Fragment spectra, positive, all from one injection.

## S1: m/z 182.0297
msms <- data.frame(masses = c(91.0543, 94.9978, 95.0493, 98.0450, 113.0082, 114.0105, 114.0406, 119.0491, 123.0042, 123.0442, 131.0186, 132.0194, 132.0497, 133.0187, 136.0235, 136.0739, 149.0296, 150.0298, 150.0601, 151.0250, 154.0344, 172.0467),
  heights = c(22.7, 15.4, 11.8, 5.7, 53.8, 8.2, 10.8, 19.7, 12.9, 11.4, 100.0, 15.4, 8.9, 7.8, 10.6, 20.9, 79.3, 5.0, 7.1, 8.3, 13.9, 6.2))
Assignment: Losses from the precursor: CO to 154.0344, CH2O2 to 136.0235. Formula: undetermined. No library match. Retention 1.1 min.

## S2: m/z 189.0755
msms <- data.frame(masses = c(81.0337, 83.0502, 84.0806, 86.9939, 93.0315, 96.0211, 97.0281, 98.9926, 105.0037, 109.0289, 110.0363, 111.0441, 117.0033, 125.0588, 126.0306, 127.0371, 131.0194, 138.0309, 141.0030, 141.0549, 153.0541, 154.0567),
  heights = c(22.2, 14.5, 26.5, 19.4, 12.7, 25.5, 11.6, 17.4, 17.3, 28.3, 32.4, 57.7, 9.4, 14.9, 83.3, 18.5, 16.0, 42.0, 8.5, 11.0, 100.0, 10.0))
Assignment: Losses from the precursor: 2 H2O to 153.0541, CH2O2 + H2O to 125.0588. Small ions: 141.0549 C7H9O3+, 111.0441 C6H7O2+, 97.0281 C5H5O2+, 84.0806 C5H10N+, 81.0337 C5H5O+. Possible markers: 84.0806 (lysine or pipecolate immonium). Formula: undetermined. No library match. Retention 1.0 min.

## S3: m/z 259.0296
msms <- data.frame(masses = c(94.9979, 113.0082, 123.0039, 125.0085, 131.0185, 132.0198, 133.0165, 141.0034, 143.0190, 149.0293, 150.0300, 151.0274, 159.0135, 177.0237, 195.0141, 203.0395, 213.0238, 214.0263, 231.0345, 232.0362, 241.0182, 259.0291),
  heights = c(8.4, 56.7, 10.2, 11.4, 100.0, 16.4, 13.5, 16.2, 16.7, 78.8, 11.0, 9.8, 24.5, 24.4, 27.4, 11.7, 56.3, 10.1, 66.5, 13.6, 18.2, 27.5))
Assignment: Losses from the precursor: H2O to 241.0182, CO to 231.0345, CH2O2 to 213.0238, CH2O2 + H2O to 195.0141. Formula: undetermined. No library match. Retention 1.0 min.

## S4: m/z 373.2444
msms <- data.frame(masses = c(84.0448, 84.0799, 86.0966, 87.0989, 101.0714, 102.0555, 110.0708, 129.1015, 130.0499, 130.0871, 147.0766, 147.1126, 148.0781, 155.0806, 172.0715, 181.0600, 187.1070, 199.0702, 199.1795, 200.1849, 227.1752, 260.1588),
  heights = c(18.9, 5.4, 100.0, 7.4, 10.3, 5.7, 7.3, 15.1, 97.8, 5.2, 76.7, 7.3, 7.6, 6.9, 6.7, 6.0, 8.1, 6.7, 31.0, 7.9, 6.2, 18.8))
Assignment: [M+H]+ of C17H32N4O5; a weak lead is Ile-Ile-Gln, CCC(C)C(N)C(=O)NC(C(=O)NC(CCC(N)=O)C(=O)O)C(C)CC or something close to it. Likely class: Polypeptides. Estimated probability 0.52. Retention 3.3 min.
Peaks:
  227.1752 C12H23N2O2+
  199.1795 C11H23N2O+
  187.1070 C8H15N2O3+
  181.0600 C8H9N2O3+
  172.0715 C6H10N3O3+
  155.0806 C7H11N2O2+
  147.1126 C6H15N2O2+
  147.0766 C5H11N2O3+
  130.0871 C6H12NO2+
  130.0499 C5H8NO3+
  129.1015 C6H13N2O+
  110.0708 C5H8N3+
  102.0555 C4H8NO2+
  101.0714 C4H9N2O+
  86.0966 C5H12N+
  84.0799 C5H10N+
  84.0448 C4H6NO+
Chance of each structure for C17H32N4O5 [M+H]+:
  Leu-Leu-Gln, CC(C)CC(N)C(=O)NC(CC(C)C)C(=O)NC(CCC(N)=O)C(=O)O (12%)
  Ile-Ile-Gln, CCC(C)C(N)C(=O)NC(C(=O)NC(CCC(N)=O)C(=O)O)C(C)CC (9%)
  Leu-Ile-Gln, CCC(C)C(NC(=O)C(N)CC(C)C)C(=O)NC(CCC(N)=O)C(=O)O (8%)
  Ile-Leu-Gln, CCC(C)C(N)C(=O)NC(CC(C)C)C(=O)NC(CCC(N)=O)C(=O)O (7%)
  not listed (64%)

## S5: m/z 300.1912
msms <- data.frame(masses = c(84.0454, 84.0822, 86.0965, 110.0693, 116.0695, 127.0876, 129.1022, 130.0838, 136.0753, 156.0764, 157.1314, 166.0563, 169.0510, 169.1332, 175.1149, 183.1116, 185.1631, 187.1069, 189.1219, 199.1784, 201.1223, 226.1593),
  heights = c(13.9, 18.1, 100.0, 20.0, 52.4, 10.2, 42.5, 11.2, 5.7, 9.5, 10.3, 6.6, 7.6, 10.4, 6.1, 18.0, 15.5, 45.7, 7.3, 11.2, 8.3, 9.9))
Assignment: Tentative composition C14H26N3O4+. Likely class: Carboxylic acids and derivatives. Estimated probability 0.56. Retention 3.4 min.
Peaks:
  201.1223 C9H17N2O3+
  187.1069 C8H15N2O3+
  169.1332 C9H17N2O+
  156.0764 C6H10N3O2+
  136.0753 C8H10NO+
  129.1022 C6H13N2O+
  86.0965 C5H12N+
Chance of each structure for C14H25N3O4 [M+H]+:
  Leu-Ala-Pro, CC(C)CC(N)C(=O)NC(C)C(=O)N1CCCC1C(=O)O (39%)
  Ile-Ala-Pro, CCC(C)C(N)C(=O)NC(C)C(=O)N1CCCC1C(=O)O (4%)
  not listed (57%)

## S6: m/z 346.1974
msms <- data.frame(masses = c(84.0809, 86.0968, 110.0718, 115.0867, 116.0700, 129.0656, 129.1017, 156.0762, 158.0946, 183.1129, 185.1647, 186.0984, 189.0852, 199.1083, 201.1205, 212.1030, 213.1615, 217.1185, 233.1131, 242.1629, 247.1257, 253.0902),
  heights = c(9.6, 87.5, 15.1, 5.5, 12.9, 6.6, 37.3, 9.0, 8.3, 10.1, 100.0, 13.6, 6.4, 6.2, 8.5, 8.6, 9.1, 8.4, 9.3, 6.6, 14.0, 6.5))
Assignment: C15H28N3O6+; most likely C15H27N3O6 as [M+H]+. No structure assigned. Likely class: Polypeptides. Estimated probability 0.93. Retention 3.2 min.
Peaks:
  233.1131 C9H17N2O5+
  217.1185 C9H17N2O4+
  212.1030 C9H14N3O3+
  199.1083 C9H15N2O3+
  185.1647 C10H21N2O+
  183.1129 C9H15N2O2+
  156.0762 C6H10N3O2+
  129.1017 C6H13N2O+
  129.0656 C5H9N2O2+
  116.0700 C5H10NO2+
  115.0867 C5H11N2O+
  110.0718 C5H8N3+
  86.0968 C5H12N+
  84.0809 C5H10N+
Chance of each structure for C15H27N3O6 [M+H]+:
  Leu-Val-Asp, CC(C)CC(N)C(=O)NC(C(=O)NC(CC(=O)O)C(=O)O)C(C)C (30%)
  Ile-Val-Asp, CCC(C)C(N)C(=O)NC(C(=O)NC(CC(=O)O)C(=O)O)C(C)C (10%)
  not listed (60%)

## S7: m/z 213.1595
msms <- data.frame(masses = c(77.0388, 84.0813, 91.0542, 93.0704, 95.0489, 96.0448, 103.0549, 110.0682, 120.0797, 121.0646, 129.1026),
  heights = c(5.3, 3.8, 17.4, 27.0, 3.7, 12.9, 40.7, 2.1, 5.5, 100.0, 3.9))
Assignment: Tentative composition C11H21N2O2+. Possibly formed in the source. Estimated probability 0.73. Retention 3.3 min.
Peaks:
  121.0646 C8H9O+
  103.0549 C8H7+
  96.0448 C5H6NO+
  93.0704 C7H9+
  91.0542 C7H7+
  77.0388 C6H5+

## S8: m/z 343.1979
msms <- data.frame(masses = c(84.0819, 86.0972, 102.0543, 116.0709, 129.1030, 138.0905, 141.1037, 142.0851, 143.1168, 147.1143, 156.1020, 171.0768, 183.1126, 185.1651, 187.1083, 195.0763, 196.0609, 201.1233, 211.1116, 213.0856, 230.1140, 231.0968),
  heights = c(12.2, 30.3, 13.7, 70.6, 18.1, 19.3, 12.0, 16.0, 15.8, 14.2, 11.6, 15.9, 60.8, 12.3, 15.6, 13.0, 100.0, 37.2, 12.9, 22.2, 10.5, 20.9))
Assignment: [M+H]+ of C15H26N4O5; a weak lead is Leu-Asn-Pro, CC(C)CC(N)C(=O)NC(CC(N)=O)C(=O)N1CCCC1C(=O)O or something close to it. Estimated probability 0.51. Retention 3.2 min.
Peaks:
  231.0968 C9H15N2O5+
  230.1140 C9H16N3O4+
  201.1233 C9H17N2O3+
  196.0609 C9H10NO4+
  195.0763 C9H11N2O3+
  187.1083 C8H15N2O3+
  185.1651 C10H21N2O+
  183.1126 C9H15N2O2+
  171.0768 C7H11N2O3+
  156.1020 C8H14NO2+
  138.0905 C8H12NO+
  129.1030 C6H13N2O+
  116.0709 C5H10NO2+
  102.0543 C4H8NO2+
  86.0972 C5H12N+
Chance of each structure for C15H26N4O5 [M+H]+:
  Leu-Asn-Pro, CC(C)CC(N)C(=O)NC(CC(N)=O)C(=O)N1CCCC1C(=O)O (14%)
  Ile-Asn-Pro, CCC(C)C(N)C(=O)NC(CC(N)=O)C(=O)N1CCCC1C(=O)O (7%)
  not listed (79%)

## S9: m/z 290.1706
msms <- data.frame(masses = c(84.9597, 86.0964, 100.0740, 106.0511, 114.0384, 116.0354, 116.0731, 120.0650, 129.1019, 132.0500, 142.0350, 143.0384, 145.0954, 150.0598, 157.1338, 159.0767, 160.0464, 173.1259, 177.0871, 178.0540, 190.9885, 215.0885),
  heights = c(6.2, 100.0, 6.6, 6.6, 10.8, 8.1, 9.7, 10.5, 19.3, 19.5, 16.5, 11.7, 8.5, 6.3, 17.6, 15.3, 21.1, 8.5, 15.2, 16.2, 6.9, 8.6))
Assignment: Tentative composition C12H24N3O5+. Estimated probability 0.58. Retention 1.2 min.
Peaks:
  177.0871 C6H13N2O4+
  159.0767 C6H11N2O3+
  157.1338 C8H17N2O+
  129.1019 C6H13N2O+
  120.0650 C4H10NO3+
  86.0964 C5H12N+
Chance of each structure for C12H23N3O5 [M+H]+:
  Leu-Ala-Ser, CC(C)CC(N)C(=O)NC(C)C(=O)NC(CO)C(=O)O (15%)
  Ile-Ala-Ser, CCC(C)C(N)C(=O)NC(C)C(=O)NC(CO)C(=O)O (12%)
  Leu-Ser-Ala, CC(C)CC(N)C(=O)NC(CO)C(=O)NC(C)C(=O)O (5%)
  Ile-Ser-Ala, CCC(C)C(N)C(=O)NC(CO)C(=O)NC(C)C(=O)O (4%)
  not listed (64%)

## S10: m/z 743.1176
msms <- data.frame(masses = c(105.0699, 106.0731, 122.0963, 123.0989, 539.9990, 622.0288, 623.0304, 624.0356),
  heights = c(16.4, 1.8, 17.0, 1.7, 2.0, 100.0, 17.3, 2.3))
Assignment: Small ions: 122.0963 C8H12N+, 105.0699 C8H9+. Formula: undetermined. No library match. Retention 2.4 min.

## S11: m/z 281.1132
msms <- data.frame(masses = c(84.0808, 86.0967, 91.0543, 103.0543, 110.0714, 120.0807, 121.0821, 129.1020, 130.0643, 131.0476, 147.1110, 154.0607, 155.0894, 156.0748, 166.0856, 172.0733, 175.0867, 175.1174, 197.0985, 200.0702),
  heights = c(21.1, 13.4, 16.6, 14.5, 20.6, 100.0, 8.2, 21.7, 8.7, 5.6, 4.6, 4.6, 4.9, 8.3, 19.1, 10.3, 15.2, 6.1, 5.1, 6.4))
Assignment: [M+H]+ of C13H16N2O5; probably Asp-Phe, NC(CC(=O)O)C(=O)NC(Cc1ccccc1)C(=O)O or a near isomer. Likely class: Carboxylic acids and derivatives. Estimated probability 0.82. Retention 3.4 min.
Peaks:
  200.0702 C12H10NO2+
  175.0867 C10H11N2O+
  166.0856 C9H12NO2+
  130.0643 C9H8N+
  129.1020 C6H13N2O+
  120.0807 C8H10N+
  103.0543 C8H7+
  91.0543 C7H7+
  86.0967 C5H12N+
  84.0808 C5H10N+
Chance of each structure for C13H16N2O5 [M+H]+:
  Asp-Phe, NC(CC(=O)O)C(=O)NC(Cc1ccccc1)C(=O)O (82%)
  not listed (18%)

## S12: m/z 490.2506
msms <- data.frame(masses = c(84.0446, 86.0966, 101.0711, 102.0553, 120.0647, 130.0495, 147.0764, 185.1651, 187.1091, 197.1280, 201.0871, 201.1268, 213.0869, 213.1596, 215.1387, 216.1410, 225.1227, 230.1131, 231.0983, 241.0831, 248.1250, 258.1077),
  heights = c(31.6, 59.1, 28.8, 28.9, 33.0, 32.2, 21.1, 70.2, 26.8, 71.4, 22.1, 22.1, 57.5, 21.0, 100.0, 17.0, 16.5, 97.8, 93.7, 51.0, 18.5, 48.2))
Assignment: Tentative composition C20H36N5O9+. Estimated probability 0.56. Retention 3.2 min.
Peaks:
  258.1077 C10H16N3O5+
  231.0983 C9H15N2O5+
  230.1131 C9H16N3O4+
  225.1227 C11H17N2O3+
  215.1387 C10H19N2O3+
  213.1596 C11H21N2O2+
  213.0869 C9H13N2O4+
  201.1268 C14H17O+
  201.0871 C8H13N2O4+
  197.1280 C10H17N2O2+
  185.1651 C10H21N2O+
  147.0764 C5H11N2O3+
  130.0495 C5H8NO3+
  120.0647 C4H10NO3+
  102.0553 C4H8NO2+
  101.0711 C4H9N2O+
  86.0966 C5H12N+
  84.0446 C4H6NO+

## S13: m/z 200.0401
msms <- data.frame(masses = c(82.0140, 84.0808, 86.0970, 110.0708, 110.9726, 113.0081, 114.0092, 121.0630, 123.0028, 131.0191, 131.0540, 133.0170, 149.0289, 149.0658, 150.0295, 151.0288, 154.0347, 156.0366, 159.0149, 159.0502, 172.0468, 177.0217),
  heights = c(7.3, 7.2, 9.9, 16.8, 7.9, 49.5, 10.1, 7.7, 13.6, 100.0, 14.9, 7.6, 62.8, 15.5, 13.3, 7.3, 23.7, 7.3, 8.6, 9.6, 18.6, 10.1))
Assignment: Losses from the precursor: CH2O2 to 154.0347. Formula: undetermined. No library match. Retention 1.1 min.

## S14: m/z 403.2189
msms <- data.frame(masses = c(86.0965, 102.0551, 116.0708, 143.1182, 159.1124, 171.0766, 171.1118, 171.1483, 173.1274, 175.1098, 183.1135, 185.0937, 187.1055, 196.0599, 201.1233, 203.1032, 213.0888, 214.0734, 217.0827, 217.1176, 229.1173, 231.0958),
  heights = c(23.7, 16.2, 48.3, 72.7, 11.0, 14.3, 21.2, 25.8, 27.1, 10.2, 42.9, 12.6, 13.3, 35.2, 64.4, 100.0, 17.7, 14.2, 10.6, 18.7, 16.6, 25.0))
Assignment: Small ions: 171.0766 C7H11N2O3+, 143.1182 C7H15N2O+, 116.0708 C5H10NO2+, 102.0551 C4H8NO2+, 86.0965 C5H12N+. Formula: undetermined. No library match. Retention 3.1 min.

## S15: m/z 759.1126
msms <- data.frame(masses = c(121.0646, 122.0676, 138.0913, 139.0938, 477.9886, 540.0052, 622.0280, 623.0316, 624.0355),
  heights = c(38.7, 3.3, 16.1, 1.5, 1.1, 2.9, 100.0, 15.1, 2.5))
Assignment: Small ions: 138.0913 C8H12NO+, 121.0646 C8H9O+. Formula: undetermined. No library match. Retention 1.1 min.

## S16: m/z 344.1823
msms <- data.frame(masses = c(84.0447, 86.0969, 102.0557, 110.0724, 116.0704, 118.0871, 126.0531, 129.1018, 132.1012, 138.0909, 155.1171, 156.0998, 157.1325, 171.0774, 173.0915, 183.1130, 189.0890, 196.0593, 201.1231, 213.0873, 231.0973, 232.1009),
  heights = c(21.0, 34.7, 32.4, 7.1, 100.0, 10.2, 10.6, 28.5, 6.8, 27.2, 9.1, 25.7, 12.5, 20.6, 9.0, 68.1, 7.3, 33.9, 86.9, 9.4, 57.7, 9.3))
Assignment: [M+H]+ of C15H25N3O6; a weak lead is Leu-Asp-Pro, CC(C)CC(N)C(=O)NC(CC(=O)O)C(=O)N1CCCC1C(=O)O or something close to it. Estimated probability 0.52. Retention 3.3 min.
Peaks:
  231.0973 C9H15N2O5+
  213.0873 C9H13N2O4+
  201.1231 C9H17N2O3+
  183.1130 C9H15N2O2+
  173.0915 C7H13N2O3+
  157.1325 C8H17N2O+
  155.1171 C8H15N2O+
  138.0909 C8H12NO+
  132.1012 C6H14NO2+
  129.1018 C6H13N2O+
  118.0871 C5H12NO2+
  116.0704 C5H10NO2+
  102.0557 C4H8NO2+
  86.0969 C5H12N+
  84.0447 C4H6NO+
Chance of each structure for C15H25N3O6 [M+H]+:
  Ile-Asp-Pro, CCC(C)C(N)C(=O)NC(CC(=O)O)C(=O)N1CCCC1C(=O)O (18%)
  Leu-Asp-Pro, CC(C)CC(N)C(=O)NC(CC(=O)O)C(=O)N1CCCC1C(=O)O (17%)
  not listed (65%)

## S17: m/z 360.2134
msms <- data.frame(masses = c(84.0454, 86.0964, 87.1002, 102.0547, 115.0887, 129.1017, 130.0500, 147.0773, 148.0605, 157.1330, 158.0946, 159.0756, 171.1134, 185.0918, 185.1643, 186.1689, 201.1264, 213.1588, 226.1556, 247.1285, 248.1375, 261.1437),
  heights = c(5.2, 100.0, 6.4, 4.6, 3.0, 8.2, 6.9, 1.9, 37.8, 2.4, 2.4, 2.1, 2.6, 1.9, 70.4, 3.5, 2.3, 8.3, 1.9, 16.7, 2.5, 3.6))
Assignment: [M+H]+ of C16H29N3O6; a weak lead is Ile-Val-Glu, CCC(C)C(N)C(=O)NC(C(=O)NC(CCC(=O)O)C(=O)O)C(C)C or something close to it. Likely class: Polypeptides. Estimated probability 0.51. Retention 3.2 min.
Peaks:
  247.1285 C10H19N2O5+
  213.1588 C11H21N2O2+
  185.1643 C10H21N2O+
  148.0605 C5H10NO4+
  130.0500 C5H8NO3+
  129.1017 C6H13N2O+
  102.0547 C4H8NO2+
  86.0964 C5H12N+
Chance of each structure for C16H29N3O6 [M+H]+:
  Leu-Val-Glu, CC(C)CC(N)C(=O)NC(C(=O)NC(CCC(=O)O)C(=O)O)C(C)C (18%)
  Ile-Val-Glu, CCC(C)C(N)C(=O)NC(C(=O)NC(CCC(=O)O)C(=O)O)C(C)C (9%)
  Val-Leu-Glu, CC(C)CC(NC(=O)C(N)C(C)C)C(=O)NC(CCC(=O)O)C(=O)O (4%)
  not listed (69%)

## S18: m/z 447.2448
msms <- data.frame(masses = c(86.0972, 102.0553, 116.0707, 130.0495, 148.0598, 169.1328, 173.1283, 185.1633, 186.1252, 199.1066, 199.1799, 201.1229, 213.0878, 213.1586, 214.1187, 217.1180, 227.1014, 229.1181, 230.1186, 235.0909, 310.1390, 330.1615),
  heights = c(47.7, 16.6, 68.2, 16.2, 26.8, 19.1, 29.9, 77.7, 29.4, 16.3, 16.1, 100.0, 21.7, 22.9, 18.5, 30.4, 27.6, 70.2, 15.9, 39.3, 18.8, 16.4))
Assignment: Tentative composition C19H35N4O8+. This ion alone may not settle the call. Estimated probability 0.88. Retention 3.3 min.
Peaks:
  229.1181 C10H17N2O4+
  217.1180 C9H17N2O4+
  214.1187 C9H16N3O3+
  213.0878 C9H13N2O4+
  201.1229 C9H17N2O3+
  199.1799 C11H23N2O+
  199.1066 C9H15N2O3+
  173.1283 C8H17N2O2+
  169.1328 C9H17N2O+
  148.0598 C5H10NO4+
  130.0495 C5H8NO3+
  116.0707 C5H10NO2+
  102.0553 C4H8NO2+
  86.0972 C5H12N+

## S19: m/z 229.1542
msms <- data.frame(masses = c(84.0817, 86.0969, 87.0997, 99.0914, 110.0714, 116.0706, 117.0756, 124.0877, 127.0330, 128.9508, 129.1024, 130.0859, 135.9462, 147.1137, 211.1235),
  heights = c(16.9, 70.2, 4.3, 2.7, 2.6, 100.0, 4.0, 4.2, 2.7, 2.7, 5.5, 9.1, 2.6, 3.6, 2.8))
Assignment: [M+H]+ of C11H20N2O3; a weak lead is H-Ile-Pro-OH, CCC(C)C(N)C(=O)N1CCCC1C(=O)O or something close to it. Likely class: Carboxylic acids and derivatives. Estimated probability 0.51. Retention 3.3 min.
Peaks:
  130.0859 C6H12NO2+
  129.1024 C6H13N2O+
  116.0706 C5H10NO2+
  86.0969 C5H12N+
  84.0817 C5H10N+
Chance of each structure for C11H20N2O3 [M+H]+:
  H-Ile-Pro-OH, CCC(C)C(N)C(=O)N1CCCC1C(=O)O (18%)
  Leucylproline, CC(C)CC(N)C(=O)N1CCCC1C(=O)O (14%)
  not listed (68%)

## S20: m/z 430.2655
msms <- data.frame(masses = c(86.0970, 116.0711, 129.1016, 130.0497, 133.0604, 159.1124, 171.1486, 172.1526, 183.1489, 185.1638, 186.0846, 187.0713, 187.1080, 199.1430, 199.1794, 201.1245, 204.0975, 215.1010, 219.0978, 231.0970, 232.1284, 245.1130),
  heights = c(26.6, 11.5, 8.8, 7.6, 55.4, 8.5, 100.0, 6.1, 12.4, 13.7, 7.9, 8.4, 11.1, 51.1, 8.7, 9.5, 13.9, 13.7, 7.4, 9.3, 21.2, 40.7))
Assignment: Tentative composition C19H36N5O6+. Estimated probability 0.55. Retention 3.3 min.
Peaks:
  245.1130 C10H17N2O5+
  232.1284 C9H18N3O4+
  231.0970 C9H15N2O5+
  219.0978 C8H15N2O5+
  215.1010 C7H13N5O3+•
  204.0975 C7H14N3O4+
  187.1080 C8H15N2O3+
  187.0713 C7H11N2O4+
  185.1638 C10H21N2O+
  183.1489 C10H19N2O+
  171.1486 C9H19N2O+
  159.1124 C7H15N2O2+
  133.0604 C4H9N2O3+
  130.0497 C5H8NO3+
  129.1016 C6H13N2O+
  116.0711 C5H10NO2+
  86.0970 C5H12N+

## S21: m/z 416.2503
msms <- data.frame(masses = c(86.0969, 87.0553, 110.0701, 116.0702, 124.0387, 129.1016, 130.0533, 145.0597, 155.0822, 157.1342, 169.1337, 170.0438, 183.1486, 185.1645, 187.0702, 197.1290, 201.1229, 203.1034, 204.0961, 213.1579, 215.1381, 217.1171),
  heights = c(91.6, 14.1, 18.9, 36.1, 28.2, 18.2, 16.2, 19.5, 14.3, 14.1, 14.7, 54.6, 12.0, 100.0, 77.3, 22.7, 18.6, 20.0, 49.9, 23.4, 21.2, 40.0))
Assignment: Small ions: 169.1337 C9H17N2O+, 116.0702 C5H10NO2+, 87.0553 C3H7N2O+, 86.0969 C5H12N+. Possible markers: 86.0969 (leucine or isoleucine immonium). Formula: undetermined. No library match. Retention 3.3 min.

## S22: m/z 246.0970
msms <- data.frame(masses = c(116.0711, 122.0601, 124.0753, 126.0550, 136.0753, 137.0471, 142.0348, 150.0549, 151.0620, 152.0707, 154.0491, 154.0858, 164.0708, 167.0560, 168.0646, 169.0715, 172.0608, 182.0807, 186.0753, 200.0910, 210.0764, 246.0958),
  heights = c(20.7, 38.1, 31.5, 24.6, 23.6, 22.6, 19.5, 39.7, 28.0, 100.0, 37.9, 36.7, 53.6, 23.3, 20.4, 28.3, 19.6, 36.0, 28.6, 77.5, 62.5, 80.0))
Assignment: [M+H]+ of C10H15NO6; best candidate, uncertain: Mycosporine glycine, COC1=C(NCC(=O)O)CC(O)(CO)CC1=O. Likely class: Carboxylic acids and derivatives. Estimated probability 0.55. Retention 0.9 min.
Peaks:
  246.0958 C10H16NO6+ precursor
  210.0764 C10H12NO4+
  200.0910 C9H14NO4+
  186.0753 C8H12NO4+
  182.0807 C9H12NO3+
  172.0608 C7H10NO4+
  169.0715 C5H13O6+
  168.0646 C8H10NO3+
  164.0708 C9H10NO2+
  154.0858 C8H12NO2+
  154.0491 C7H8NO3+
  152.0707 C8H10NO2+
  151.0620 C8H9NO2+•
  150.0549 C8H8NO2+
  142.0348 C2H8NO6+
  137.0471 C7H7NO2+•
  136.0753 C8H10NO+
  126.0550 C6H8NO2+
  124.0753 C7H10NO+
  122.0601 C7H8NO+
  116.0711 C5H10NO2+
Chance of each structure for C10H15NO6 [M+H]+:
  Mycosporine glycine, COC1=C(NCC(=O)O)CC(O)(CO)CC1=O (55%)
  not listed (45%)

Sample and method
Listed for the study as a whole: Ulva, Gracilaria, Asparagopsis, Halymenia
MS platform: maXis
Preparation in this study: 50% methanol/water extracts of dried seaweed; LC-MS/MS on a Bruker maXis qTOF.
Material: seaweed thallus
Extract: 50% methanol/water
Project: Macroalgae samples from Kona, HI
Repository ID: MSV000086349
